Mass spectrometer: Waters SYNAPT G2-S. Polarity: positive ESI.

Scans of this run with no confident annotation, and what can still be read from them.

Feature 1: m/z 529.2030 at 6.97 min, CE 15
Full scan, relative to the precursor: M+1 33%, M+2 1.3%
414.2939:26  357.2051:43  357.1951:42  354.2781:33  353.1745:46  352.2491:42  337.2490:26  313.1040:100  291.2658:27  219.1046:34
Mass differences fit C6H8O6 to 353.1745.

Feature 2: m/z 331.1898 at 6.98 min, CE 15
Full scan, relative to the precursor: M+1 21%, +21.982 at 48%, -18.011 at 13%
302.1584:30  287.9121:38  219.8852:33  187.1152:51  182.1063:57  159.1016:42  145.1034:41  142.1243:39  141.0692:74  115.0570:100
Tentative composition C20H27O4+. Much of the strong signal is not assigned to this ion.

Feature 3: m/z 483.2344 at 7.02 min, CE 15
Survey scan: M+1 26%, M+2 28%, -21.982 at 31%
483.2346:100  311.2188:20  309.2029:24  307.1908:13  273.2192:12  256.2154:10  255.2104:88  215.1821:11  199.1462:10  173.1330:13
Tentative composition C26H36NaO7+. This ion alone may not settle the call. Confidence 0.65.
